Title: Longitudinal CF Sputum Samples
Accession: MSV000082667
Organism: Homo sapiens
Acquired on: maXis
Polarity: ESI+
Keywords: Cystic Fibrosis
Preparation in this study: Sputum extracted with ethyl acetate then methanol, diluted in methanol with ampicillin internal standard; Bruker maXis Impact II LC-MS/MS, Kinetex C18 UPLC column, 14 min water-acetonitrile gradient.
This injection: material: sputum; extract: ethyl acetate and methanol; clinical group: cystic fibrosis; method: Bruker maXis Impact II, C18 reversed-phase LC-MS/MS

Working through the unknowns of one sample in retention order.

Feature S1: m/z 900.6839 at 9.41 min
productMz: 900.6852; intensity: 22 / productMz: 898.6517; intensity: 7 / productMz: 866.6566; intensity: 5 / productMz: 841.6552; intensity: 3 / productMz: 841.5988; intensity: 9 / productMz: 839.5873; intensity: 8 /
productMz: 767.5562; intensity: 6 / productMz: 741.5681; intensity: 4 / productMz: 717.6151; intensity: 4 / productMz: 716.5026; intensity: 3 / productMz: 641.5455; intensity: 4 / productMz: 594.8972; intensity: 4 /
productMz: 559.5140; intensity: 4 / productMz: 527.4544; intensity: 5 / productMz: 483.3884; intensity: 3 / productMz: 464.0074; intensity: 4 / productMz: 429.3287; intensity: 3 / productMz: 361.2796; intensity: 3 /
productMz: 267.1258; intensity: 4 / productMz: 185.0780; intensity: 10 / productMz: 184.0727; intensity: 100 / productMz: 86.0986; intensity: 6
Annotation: Probably PC O-46:8, C54H94NO7P, as [M+H]+. A better scan would help confirm this.

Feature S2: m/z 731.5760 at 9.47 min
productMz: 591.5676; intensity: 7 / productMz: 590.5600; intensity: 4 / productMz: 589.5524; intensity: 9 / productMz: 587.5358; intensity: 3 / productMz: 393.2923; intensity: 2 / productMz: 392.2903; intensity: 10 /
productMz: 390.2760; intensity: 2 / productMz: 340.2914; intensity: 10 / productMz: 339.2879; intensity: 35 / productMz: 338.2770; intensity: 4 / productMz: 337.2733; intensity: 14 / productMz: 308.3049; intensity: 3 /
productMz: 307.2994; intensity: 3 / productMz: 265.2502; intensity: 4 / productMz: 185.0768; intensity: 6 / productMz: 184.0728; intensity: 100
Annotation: Ion formula C41H81NO7P+; adduct and structure open. Class: Glycerophospholipids. The selected precursor is its M+1 isotope peak.

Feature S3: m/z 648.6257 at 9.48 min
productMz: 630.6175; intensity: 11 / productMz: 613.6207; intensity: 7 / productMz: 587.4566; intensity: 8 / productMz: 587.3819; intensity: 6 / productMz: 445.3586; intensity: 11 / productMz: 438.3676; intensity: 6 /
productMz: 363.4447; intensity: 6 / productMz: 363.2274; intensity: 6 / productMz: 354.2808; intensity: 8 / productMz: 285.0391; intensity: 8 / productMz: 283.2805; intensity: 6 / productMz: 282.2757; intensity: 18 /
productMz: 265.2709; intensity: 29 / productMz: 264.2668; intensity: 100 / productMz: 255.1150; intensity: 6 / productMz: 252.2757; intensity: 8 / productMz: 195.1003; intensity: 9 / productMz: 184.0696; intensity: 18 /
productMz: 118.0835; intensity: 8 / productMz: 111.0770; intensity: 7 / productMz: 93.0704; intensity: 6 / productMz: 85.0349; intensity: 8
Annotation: Tentatively the lipid Cer 42:2;O2 (C42H81NO3, [M+H]+).
Peak formulas, by exact mass: 93.0704 C7H9+ | 195.1003 C11H15O3+ | 264.2668 C18H34N+ | 630.6175 C42H80NO2+ (H2O lost)

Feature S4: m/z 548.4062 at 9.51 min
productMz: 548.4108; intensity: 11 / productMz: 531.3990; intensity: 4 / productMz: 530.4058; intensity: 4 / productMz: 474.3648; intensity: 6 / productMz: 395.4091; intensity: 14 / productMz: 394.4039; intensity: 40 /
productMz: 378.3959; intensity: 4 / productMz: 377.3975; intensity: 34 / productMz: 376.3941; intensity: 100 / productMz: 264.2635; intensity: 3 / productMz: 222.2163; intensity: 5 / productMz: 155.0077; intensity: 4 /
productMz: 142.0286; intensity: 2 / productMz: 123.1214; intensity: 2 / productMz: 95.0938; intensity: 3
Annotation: Ion formula probably C29H59NO6P+.

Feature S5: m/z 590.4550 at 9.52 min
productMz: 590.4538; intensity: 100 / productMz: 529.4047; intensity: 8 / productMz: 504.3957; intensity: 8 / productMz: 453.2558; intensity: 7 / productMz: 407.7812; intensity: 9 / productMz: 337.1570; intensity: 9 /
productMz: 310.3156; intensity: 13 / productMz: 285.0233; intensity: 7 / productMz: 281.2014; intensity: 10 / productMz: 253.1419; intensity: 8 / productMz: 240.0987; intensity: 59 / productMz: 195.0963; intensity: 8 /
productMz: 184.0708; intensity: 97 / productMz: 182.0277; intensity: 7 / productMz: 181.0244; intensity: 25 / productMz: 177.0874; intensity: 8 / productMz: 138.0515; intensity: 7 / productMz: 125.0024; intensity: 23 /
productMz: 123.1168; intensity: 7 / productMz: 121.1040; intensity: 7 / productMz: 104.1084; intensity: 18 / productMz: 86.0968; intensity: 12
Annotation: Ion formula probably C32H65NO6P+. A better scan would help confirm this.
Peak formulas, by exact mass: 86.0968 C5H12N+ | 123.1168 C9H15+ | 181.0244 C5H10O5P+ | 240.0987 C8H19NO5P+ | 590.4538 precursor

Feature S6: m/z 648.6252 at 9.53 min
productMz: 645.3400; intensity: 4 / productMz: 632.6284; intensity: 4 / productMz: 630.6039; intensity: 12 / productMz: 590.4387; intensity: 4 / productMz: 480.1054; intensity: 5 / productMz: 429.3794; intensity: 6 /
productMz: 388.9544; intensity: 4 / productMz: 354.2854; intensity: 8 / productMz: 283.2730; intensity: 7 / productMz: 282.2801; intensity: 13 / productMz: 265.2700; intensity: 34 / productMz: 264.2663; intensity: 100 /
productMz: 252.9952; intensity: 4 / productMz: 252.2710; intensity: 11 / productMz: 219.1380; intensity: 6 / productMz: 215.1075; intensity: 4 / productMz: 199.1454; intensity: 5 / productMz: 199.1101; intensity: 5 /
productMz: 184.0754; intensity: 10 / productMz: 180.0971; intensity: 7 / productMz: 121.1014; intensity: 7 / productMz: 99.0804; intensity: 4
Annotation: Ion formula probably C42H82NO3+.

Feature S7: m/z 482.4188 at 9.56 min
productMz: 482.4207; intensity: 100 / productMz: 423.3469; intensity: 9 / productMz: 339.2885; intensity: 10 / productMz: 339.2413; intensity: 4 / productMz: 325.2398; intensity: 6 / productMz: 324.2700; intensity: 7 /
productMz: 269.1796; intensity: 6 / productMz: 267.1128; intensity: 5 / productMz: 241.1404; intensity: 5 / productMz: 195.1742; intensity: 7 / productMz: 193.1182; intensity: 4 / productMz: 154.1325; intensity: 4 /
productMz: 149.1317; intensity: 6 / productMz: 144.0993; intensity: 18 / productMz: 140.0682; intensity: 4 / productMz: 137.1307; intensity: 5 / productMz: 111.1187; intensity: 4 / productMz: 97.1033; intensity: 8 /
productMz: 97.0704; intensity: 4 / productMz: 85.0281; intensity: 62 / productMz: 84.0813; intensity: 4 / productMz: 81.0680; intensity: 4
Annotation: By mass alone: 149.1317 C11H17+, 85.0281 C4H5O2+. Ranked ion formulas (unconfirmed): C29H56NO4+ (score 0.22, explains 29%).

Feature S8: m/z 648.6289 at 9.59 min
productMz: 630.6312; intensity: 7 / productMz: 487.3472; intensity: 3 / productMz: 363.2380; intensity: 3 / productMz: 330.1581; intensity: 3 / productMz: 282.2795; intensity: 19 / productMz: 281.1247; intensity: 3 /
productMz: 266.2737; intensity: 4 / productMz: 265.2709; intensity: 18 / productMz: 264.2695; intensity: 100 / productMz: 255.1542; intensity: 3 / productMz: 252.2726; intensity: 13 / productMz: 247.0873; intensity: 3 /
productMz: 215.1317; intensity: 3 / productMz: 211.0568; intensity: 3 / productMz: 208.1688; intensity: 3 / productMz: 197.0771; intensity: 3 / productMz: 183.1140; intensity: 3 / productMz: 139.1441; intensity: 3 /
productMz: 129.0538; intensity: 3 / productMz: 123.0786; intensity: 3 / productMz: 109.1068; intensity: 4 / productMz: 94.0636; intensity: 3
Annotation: Ion formula C42H82NO3+; adduct and structure open. A better scan would help confirm this.

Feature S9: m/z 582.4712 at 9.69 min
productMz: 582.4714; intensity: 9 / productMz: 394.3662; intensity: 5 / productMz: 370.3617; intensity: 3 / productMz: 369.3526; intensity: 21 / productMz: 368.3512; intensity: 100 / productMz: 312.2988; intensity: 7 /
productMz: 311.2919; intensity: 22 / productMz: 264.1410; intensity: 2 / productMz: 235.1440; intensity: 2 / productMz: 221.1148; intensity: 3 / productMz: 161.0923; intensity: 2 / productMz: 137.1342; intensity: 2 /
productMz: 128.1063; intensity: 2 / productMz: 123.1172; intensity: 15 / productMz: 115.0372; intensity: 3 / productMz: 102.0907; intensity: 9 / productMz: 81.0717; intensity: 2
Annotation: Ion formula probably C34H64NO6+. A better scan would help confirm this.
Peak formulas, by exact mass: 102.0907 C5H12NO+ | 123.1172 C9H15+ | 368.3512 C23H46NO2+ | 394.3662 C25H48NO2+ (C9H16O4 lost) | 582.4714 precursor

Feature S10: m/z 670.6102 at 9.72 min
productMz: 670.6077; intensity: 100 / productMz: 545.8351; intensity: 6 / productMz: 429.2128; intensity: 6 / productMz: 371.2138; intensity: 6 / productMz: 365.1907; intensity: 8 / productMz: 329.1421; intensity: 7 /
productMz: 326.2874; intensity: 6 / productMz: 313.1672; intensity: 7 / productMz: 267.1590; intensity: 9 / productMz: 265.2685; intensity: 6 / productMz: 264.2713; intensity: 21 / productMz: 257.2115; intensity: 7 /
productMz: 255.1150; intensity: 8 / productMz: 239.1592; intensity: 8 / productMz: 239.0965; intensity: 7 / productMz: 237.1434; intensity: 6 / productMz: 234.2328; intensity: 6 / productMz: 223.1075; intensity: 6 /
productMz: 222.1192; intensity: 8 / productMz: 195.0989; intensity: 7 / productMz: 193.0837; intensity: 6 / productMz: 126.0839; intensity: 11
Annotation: Ion formula C42H81NNaO3+; adduct and structure open. Another ion of the same compound would help confirm this.

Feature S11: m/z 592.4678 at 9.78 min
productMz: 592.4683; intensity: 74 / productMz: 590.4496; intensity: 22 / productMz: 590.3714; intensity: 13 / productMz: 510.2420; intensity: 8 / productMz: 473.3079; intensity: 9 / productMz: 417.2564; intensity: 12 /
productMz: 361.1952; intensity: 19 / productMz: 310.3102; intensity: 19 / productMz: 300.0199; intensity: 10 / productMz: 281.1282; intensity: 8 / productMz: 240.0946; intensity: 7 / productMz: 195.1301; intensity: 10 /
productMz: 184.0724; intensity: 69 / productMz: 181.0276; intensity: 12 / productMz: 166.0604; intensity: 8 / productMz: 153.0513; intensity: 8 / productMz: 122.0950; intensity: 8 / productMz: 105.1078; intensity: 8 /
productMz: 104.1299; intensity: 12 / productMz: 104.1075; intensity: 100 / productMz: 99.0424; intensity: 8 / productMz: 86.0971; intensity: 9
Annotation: Probably LPC O-24:1, C32H66NO6P, as [M+H]+.
Peak formulas, by exact mass: 86.0971 C5H12N+ | 104.1075 C5H14NO+ | 281.1282 C15H22O3P+ | 310.3102 C20H40NO+ | 592.4683 precursor

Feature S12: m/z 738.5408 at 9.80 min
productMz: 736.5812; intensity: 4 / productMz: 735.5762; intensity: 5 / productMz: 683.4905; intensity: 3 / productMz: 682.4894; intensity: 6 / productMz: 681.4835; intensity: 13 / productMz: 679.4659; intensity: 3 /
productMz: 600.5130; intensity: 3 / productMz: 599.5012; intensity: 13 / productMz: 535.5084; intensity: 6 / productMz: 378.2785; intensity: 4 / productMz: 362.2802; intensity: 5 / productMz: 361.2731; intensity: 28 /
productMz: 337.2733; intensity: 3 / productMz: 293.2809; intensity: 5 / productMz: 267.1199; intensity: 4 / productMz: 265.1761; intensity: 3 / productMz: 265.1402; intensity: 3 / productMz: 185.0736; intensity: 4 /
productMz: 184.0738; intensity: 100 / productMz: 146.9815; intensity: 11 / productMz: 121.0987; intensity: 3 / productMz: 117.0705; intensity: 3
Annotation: Ion formula probably C42H77NO7P+.

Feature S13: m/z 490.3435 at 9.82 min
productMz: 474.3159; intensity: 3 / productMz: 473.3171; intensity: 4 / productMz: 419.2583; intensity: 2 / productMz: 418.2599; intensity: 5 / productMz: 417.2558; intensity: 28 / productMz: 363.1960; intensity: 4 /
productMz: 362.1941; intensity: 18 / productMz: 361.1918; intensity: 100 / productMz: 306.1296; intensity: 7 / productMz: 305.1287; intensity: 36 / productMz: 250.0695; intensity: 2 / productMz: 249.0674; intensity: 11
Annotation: Ion formula probably C29H49NO3P+. Class: Benzene and substituted derivatives. A better scan would help confirm this.
Peak formulas, by exact mass: 249.0674 C13H14O3P+ | 305.1287 C17H22O3P+ (C12H27N lost) | 361.1918 C21H30O3P+ (C8H19N lost) | 473.3171 C29H46O3P+ (NH3 lost)
Structure candidates for C29H45O3P [M+NH4]+, most likely first: bis(2,4-ditert-butylphenyl) methyl phosphite, COP(Oc1ccc(C(C)(C)C)cc1C(C)(C)C)Oc1ccc(C(C)(C)C)cc1C(C)(C)C (0.29) | CC(C)(C)c1ccc(OP(C)(=O)Oc2ccc(C(C)(C)C)cc2C(C)(C)C)c(C(C)(C)C)c1 (0.08) | something else (0.63)

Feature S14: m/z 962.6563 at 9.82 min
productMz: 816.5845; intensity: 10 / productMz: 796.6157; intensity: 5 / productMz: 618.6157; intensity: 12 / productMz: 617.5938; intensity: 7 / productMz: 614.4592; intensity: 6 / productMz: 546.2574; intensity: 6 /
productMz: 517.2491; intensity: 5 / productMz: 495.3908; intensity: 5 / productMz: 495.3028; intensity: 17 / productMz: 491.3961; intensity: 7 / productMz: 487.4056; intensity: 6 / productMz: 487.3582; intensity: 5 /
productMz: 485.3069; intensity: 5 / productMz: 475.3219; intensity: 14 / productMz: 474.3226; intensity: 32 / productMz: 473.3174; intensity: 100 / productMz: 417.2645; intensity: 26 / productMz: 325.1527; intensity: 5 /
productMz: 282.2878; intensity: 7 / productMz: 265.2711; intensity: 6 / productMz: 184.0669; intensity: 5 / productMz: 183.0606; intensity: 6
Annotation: Ion formula probably C58H94NO6P2+. Another ion of the same compound would help confirm this.
Peak formulas, by exact mass: 417.2645 C28H35NO2+• | 495.3028 C38H39+ | 618.6157 C41H80NO2+

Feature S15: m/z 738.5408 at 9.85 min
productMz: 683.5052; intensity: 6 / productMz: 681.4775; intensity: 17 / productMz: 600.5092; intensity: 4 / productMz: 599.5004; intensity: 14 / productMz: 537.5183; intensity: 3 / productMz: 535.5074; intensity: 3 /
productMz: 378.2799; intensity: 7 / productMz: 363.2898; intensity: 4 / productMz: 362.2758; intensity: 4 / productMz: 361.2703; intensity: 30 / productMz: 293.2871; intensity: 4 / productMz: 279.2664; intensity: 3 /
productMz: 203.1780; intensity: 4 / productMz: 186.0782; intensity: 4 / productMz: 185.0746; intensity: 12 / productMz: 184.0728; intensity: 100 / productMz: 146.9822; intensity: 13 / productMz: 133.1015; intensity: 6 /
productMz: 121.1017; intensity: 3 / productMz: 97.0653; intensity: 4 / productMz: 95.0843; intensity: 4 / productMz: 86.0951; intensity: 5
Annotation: Probably PC O-34:5, C42H76NO7P, as [M+H]+.
Peak formulas, by exact mass: 95.0843 C7H11+ | 133.1015 C10H13+ | 599.5004 C39H67O4+ (C3H10NO3P lost)

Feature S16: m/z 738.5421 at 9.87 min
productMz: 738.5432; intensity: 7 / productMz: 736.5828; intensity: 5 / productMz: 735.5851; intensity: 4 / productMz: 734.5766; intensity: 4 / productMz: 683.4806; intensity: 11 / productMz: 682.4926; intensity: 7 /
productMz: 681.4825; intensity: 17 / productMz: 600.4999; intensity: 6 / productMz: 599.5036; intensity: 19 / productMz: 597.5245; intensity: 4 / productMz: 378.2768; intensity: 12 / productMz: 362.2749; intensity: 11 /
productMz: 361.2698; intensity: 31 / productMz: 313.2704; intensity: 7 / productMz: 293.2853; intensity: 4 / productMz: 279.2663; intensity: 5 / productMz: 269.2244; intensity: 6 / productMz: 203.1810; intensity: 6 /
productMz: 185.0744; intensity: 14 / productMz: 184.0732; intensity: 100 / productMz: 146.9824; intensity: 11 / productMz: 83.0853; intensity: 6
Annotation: Tentatively the lipid PC O-34:5 (C42H76NO7P, [M+H]+). A better scan would help confirm this.
Peak formulas, by exact mass: 83.0853 C6H11+ | 279.2663 C19H35O+ | 378.2768 C26H36NO+ | 681.4825 C39H70O7P+ (C3H7N lost) | 738.5432 precursor

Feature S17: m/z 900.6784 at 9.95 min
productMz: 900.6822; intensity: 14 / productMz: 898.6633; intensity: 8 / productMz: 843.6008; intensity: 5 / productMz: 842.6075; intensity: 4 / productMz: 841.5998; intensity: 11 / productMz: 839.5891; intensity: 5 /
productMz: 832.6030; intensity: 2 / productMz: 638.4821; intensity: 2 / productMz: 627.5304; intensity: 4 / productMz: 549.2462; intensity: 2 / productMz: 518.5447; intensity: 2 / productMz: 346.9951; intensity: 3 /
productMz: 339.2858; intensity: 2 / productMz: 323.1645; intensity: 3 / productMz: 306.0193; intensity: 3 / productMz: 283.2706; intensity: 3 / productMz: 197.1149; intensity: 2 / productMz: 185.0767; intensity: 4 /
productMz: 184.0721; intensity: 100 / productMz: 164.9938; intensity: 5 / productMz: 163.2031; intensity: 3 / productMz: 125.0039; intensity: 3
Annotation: Ion formula probably C54H95NO7P+. A better scan would help confirm this.
Peak formulas, by exact mass: 164.9938 C4H6O5P+ | 900.6822 precursor

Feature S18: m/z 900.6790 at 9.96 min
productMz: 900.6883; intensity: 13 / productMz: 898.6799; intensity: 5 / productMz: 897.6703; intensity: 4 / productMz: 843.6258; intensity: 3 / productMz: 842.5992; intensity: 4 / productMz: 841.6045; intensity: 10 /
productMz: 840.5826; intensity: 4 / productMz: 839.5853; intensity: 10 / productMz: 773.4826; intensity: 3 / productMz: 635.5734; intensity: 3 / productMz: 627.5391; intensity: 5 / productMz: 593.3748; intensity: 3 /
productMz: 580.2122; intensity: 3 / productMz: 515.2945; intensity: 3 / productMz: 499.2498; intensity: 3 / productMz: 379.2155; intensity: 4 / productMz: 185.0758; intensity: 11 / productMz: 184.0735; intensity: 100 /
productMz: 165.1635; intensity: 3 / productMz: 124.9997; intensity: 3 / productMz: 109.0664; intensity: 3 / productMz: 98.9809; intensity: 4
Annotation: Ion formula probably C54H95NO7P+. A better scan would help confirm this.

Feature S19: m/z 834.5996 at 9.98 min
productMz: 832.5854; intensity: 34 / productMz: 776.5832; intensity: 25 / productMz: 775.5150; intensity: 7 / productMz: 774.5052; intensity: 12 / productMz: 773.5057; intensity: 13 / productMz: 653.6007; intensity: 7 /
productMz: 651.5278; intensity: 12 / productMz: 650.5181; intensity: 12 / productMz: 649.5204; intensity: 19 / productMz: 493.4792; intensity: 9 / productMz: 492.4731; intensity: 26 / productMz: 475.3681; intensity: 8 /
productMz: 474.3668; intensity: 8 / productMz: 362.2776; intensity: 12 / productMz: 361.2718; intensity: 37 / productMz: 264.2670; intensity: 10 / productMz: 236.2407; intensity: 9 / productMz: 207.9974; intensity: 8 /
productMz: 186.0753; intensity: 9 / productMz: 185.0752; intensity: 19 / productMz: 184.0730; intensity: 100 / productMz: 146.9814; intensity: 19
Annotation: Probably PC 40:6, C48H84NO8P, as [M+H]+.
Peak formulas, by exact mass: 264.2670 C18H34N+ | 361.2718 C23H37O3+ | 649.5204 C46H67NO+• | 651.5278 C36H76O7P+ (C12H9NO lost)

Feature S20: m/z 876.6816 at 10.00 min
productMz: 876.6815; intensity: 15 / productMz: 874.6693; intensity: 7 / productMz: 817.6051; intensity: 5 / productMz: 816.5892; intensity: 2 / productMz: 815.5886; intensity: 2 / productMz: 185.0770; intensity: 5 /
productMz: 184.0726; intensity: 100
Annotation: C52H95NO7P+; most likely C52H94NO7P as [M+H]+. No structure assigned.
Peak formulas, by exact mass: 817.6051 C49H86O7P+ (C3H9N lost) | 876.6815 precursor

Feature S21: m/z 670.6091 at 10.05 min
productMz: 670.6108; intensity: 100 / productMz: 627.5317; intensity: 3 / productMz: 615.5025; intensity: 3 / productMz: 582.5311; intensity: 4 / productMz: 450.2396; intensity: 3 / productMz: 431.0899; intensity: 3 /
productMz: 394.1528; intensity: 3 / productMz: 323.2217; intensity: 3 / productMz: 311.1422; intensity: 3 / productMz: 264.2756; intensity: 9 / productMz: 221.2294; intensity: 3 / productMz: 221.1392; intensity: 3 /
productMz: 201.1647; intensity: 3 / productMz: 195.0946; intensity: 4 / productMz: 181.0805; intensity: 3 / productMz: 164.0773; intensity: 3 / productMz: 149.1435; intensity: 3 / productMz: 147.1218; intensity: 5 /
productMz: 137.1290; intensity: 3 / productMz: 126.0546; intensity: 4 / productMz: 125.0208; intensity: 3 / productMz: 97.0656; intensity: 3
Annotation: Ion formula C42H81NNaO3+; adduct and structure open. Another ion of the same compound would help confirm this.

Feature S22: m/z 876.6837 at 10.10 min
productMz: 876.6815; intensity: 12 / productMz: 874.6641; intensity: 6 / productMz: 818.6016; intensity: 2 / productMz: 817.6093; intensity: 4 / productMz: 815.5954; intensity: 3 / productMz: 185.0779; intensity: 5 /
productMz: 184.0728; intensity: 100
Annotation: C52H95NO7P+; most likely C52H94NO7P as [M+H]+. No structure assigned.
Peak formulas, by exact mass: 817.6093 C49H86O7P+ (C3H9N lost) | 876.6815 precursor
